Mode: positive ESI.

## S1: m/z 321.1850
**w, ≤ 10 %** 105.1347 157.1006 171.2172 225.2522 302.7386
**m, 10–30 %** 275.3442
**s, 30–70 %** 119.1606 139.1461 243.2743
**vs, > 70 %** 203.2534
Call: Composition C22H25O2+; not identified further. This scan alone may not settle the call. Some main peaks are unassigned, so the spectrum may be mixed. It comes off at 14.3 min.

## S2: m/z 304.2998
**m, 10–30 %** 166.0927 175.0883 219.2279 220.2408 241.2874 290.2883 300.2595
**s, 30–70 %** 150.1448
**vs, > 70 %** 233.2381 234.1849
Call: Composition C21H38N+; not identified further. This scan alone may not settle the call. Some main peaks are unassigned, so the spectrum may be mixed. It comes off at 14.9 min.

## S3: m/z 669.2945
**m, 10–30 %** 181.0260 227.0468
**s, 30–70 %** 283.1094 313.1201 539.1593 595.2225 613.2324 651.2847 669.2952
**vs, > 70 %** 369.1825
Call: Precursor loses H2O to 651.2847, C4H8 to 613.2324. Ranked ion formulas (unconfirmed): C40H46O7P+ (100% of fragment height). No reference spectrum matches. It comes off at 13.8 min.

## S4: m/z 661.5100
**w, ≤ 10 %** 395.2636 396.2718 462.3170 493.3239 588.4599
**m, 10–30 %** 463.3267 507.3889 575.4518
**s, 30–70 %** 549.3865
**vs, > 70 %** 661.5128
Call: Reads as inorganic or metal-containing ion. This scan alone may not settle the call. (p = 0.78). It comes off at 15.1 min.

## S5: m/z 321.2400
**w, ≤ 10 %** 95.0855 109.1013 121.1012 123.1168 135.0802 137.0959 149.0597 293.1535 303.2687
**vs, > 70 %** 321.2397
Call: Best ion formula, uncertain: C18H34NaO3+. The call may need more than this one scan. (p = 0.59). It comes off at 17.2 min.
Peak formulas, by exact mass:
  321.2397 = precursor
  137.0959 = C9H13O+
  135.0802 = C9H11O+
  123.1168 = C9H15+
  121.1012 = C9H13+
  109.1013 = C8H13+
  95.0855 = C7H11+

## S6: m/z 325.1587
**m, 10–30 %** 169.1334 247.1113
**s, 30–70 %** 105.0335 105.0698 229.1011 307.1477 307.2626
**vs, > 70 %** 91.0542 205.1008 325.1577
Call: Likely formula C24H20O ([M+H]+, ion C24H21O+). (p = 0.71). It comes off at 15.7 min.
Peak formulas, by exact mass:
  325.1577 = precursor
  307.1477 = C24H19+ (loss of H2O)
  247.1113 = C18H15O+ (loss of C6H6)
  229.1011 = C18H13+ (loss of C6H8O)
  205.1008 = C16H13+
  105.0698 = C8H9+
  105.0335 = C7H5O+
  91.0542 = C7H7+

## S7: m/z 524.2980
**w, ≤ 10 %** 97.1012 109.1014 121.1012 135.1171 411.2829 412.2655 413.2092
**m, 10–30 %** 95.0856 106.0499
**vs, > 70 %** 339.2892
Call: Tentatively the lipid LPS 18:1 (C24H46NO9P, [M+H]+). (p = 0.51). It comes off at 16.7 min.
Peak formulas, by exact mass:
  413.2092 = C21H34O6P+
  339.2892 = C21H39O3+
  135.1171 = C10H15+
  121.1012 = C9H13+
  109.1014 = C8H13+
  106.0499 = C3H8NO3+
  97.1012 = C7H13+
  95.0856 = C7H11+

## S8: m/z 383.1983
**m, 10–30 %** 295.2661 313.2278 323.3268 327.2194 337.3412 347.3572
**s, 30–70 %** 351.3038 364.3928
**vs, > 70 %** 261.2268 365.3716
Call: Best ion formula, uncertain: C22H27N2O4+. This scan alone may not settle the call. Some main peaks are unassigned, so the spectrum may be mixed. It comes off at 17.1 min.

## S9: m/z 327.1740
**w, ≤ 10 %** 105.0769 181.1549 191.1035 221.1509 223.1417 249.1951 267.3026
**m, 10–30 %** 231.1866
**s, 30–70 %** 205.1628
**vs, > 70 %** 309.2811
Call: Composition C24H23O+; not identified further. This scan alone may not settle the call. Some main peaks are unassigned, so the spectrum may be mixed. It comes off at 17.3 min.

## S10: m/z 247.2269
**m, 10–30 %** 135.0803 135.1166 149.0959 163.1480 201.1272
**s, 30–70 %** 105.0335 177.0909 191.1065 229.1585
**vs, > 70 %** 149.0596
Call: No formula scored well. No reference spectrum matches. It comes off at 16.1 min.

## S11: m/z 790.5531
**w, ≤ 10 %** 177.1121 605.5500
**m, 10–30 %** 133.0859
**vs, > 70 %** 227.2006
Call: [M+NH4]+ of C38H76O15; a weak lead is CCCCCCCCCCCC(=O)OCCOCCOCCOCCOCCOCCOCCOCCOCCOCCOCCOCCOCCO or something close to it. This scan alone may not settle the call. (p = 0.57). It comes off at 15.0 min.
Peak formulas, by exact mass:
  227.2006 = C14H27O2+
  133.0859 = C6H13O3+
Possible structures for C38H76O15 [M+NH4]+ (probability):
  CCCCCCCCCCCC(=O)OCCOCCOCCOCCOCCOCCOCCOCCOCCOCCOCCOCCOCCO 57%
  something else 43%

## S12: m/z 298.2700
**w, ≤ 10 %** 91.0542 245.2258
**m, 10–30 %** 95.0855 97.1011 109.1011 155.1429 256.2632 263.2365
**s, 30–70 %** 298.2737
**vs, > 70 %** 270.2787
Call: By mass alone: 97.1011 C7H13+, 95.0855 C7H11+, 91.0542 C7H7+. No formula scored well. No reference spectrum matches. It comes off at 17.2 min.

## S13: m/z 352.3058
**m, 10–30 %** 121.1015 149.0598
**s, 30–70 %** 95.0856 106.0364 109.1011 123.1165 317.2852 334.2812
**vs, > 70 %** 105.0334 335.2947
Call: By mass alone: 123.1165 C9H15+, 121.1015 C9H13+, 109.1011 C8H13+, 95.0856 C7H11+. No formula scored well. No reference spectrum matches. It comes off at 15.3 min.

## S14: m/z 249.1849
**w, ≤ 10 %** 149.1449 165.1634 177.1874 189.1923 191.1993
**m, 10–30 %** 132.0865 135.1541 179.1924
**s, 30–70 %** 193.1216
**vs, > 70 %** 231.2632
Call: Composition C16H25O2+; not identified further. This scan alone may not settle the call. Some main peaks are unassigned, so the spectrum may be mixed. It comes off at 14.8 min.

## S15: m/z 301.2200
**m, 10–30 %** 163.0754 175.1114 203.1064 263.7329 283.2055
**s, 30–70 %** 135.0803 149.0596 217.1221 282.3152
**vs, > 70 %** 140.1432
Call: No formula scored well. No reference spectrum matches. It comes off at 16.4 min.

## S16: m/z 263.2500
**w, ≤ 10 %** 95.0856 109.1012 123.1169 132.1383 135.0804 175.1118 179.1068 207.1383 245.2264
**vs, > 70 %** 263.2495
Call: By mass alone: 123.1169 C9H15+, 109.1012 C8H13+, 95.0856 C7H11+. No formula scored well. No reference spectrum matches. It comes off at 16.3 min.

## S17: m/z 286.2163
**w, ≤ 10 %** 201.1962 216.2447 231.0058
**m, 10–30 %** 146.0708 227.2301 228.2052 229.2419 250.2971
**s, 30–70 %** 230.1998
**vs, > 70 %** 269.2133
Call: Best ion formula, uncertain: C19H28NO+. It comes off at 16.8 min.

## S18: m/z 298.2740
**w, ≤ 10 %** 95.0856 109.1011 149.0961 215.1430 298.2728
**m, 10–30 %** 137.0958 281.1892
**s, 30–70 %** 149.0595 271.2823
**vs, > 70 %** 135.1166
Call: Best ion formula, uncertain: C18H36NO2+. (p = 0.76). It comes off at 17.1 min.
Peak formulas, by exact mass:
  298.2728 = precursor
  149.0961 = C10H13O+
  137.0958 = C9H13O+
  135.1166 = C10H15+
  109.1011 = C8H13+
  95.0856 = C7H11+

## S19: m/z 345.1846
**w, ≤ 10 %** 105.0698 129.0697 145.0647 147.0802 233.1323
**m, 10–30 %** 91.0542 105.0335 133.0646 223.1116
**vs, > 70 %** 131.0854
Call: Best ion formula, uncertain: C24H25O2+. (p = 0.84). It comes off at 14.8 min.
Peak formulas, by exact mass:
  233.1323 = C18H17+
  223.1116 = C16H15O+
  147.0802 = C10H11O+
  145.0647 = C10H9O+
  133.0646 = C9H9O+
  131.0854 = C10H11+
  129.0697 = C10H9+
  105.0698 = C8H9+
  105.0335 = C7H5O+
  91.0542 = C7H7+

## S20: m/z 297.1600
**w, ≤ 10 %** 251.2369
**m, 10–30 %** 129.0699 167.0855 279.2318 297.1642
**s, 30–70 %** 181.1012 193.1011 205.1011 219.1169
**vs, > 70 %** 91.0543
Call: By mass alone: 129.0699 C10H9+, 91.0543 C7H7+. Possible markers: 91.0543 (benzyl or tropylium). Ranked ion formulas (unconfirmed): C18H21N2O2+ (88% of fragment height). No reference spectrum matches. It comes off at 15.7 min.

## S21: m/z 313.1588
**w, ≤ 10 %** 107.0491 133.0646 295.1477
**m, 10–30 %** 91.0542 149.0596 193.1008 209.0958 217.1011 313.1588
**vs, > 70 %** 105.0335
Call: Likely formula C23H20O ([M+H]+, ion C23H21O+). (p = 0.86). It comes off at 16.0 min.
Peak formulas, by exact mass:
  313.1588 = precursor
  295.1477 = C23H19+ (loss of H2O)
  217.1011 = C17H13+ (loss of C6H8O)
  209.0958 = C15H13O+
  193.1008 = C15H13+
  133.0646 = C9H9O+
  107.0491 = C7H7O+
  105.0335 = C7H5O+
  91.0542 = C7H7+
Possible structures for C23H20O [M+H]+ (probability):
  1,3,5-triphenylpent-2-en-1-one, O=C(C=C(CCc1ccccc1)c1ccccc1)c1ccccc1 18%
  2-benzyl-1,4-diphenylbut-3-en-1-one, O=C(c1ccccc1)C(C=Cc1ccccc1)Cc1ccccc1 8%
  [(2R,3R)-2,3-diphenylcyclobutyl]-phenylmethanone, O=C(c1ccccc1)C1CC(c2ccccc2)C1c1ccccc1 3%
  something else 71%

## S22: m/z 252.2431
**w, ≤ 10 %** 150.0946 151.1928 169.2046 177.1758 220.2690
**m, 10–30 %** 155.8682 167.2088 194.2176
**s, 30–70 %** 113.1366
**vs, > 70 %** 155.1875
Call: Composition C15H30N3+; not identified further. This scan alone may not settle the call. Some main peaks are unassigned, so the spectrum may be mixed. It comes off at 17.3 min.

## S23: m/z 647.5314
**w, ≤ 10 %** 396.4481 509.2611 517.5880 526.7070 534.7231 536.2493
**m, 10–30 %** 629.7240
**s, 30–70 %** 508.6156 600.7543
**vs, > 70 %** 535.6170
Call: Reads as inorganic or metal-containing ion. (p = 0.80). It comes off at 16.0 min.

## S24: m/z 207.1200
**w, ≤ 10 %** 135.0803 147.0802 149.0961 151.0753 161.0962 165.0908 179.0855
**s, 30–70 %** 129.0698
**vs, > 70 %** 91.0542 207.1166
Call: By mass alone: 91.0542 C7H7+. Possible markers: 91.0542 (benzyl or tropylium). Ranked ion formulas (unconfirmed): C13H19S+ (48% of fragment height). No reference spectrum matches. It comes off at 15.3 min.

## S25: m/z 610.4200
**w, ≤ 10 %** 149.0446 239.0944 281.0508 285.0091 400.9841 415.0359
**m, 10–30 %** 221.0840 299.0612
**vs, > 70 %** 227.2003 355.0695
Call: Reads as siloxane background ion. (p = 0.95). It comes off at 15.9 min.

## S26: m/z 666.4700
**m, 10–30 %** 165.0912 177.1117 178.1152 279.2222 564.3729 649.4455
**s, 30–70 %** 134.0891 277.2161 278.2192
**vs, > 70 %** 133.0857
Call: Best ion formula, uncertain: C34H66NO11+. The selected precursor is its M+2 isotope peak. (p = 0.52). It comes off at 13.9 min.

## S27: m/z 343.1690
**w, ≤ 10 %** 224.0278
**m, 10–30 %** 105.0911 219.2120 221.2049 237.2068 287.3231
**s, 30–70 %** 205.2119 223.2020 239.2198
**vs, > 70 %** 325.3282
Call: Best ion formula, uncertain: C24H23O2+. This scan alone may not settle the call. Some main peaks are unassigned, so the spectrum may be mixed. It comes off at 15.3 min.

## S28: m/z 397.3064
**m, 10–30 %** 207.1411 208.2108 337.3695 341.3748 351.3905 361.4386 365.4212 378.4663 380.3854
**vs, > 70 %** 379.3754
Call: Best ion formula, uncertain: C22H41N2O4+. Another ion of the same compound would help confirm this. Some main peaks are unassigned, so the spectrum may be mixed. It comes off at 16.1 min.

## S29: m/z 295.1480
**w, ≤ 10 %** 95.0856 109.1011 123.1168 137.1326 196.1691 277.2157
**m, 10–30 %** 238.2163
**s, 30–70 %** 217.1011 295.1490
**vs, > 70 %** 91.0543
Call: Precursor loses C6H6 to 217.1011. By mass alone: 123.1168 C9H15+, 109.1011 C8H13+, 95.0856 C7H11+, 91.0543 C7H7+. Possible markers: 91.0543 (benzyl or tropylium). Ranked ion formulas (unconfirmed): C23H19+ (63% of fragment height). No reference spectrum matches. It comes off at 17.2 min.

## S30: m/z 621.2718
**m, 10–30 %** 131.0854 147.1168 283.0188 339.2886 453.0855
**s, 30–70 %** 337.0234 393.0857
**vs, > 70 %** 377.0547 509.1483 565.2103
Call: Precursor loses C4H8 to 565.2103. By mass alone: 147.1168 C11H15+, 131.0854 C10H11+. No formula scored well. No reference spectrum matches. It comes off at 17.5 min.

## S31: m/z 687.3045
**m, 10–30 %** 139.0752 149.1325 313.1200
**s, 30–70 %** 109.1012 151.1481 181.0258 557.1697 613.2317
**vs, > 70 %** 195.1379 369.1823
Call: By mass alone: 151.1481 C11H19+, 149.1325 C11H17+, 109.1012 C8H13+. No formula scored well. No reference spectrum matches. It comes off at 13.8 min.

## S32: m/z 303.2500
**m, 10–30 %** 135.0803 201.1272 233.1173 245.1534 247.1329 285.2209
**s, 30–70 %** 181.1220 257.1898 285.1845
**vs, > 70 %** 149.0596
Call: No formula scored well. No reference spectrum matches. It comes off at 13.8 min.

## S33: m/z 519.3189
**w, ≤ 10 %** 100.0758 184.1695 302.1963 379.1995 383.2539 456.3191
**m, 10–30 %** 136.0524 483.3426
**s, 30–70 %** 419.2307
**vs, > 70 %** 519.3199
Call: Precursor loses HCl to 483.3426. No formula scored well. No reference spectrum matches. It comes off at 14.6 min.

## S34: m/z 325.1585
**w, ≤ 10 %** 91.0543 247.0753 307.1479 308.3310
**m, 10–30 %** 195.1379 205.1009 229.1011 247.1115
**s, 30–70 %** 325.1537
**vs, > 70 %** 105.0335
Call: Likely formula C24H20O ([M+H]+, ion C24H21O+). (p = 0.73). It comes off at 17.3 min.
Peak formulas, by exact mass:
  307.1479 = C24H19+ (loss of H2O)
  247.1115 = C18H15O+ (loss of C6H6)
  229.1011 = C18H13+ (loss of C6H8O)
  205.1009 = C16H13+
  105.0335 = C7H5O+
  91.0543 = C7H7+

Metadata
Organism: Homo sapiens
Instrument: LTQ Orbitrap Velos
Preparation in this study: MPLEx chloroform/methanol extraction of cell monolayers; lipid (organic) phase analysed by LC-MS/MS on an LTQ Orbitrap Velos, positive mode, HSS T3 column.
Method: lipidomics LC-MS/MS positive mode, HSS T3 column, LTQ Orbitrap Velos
Material: primary human airway epithelial cells
Time: 48 h
Treatment: mock infection
Study: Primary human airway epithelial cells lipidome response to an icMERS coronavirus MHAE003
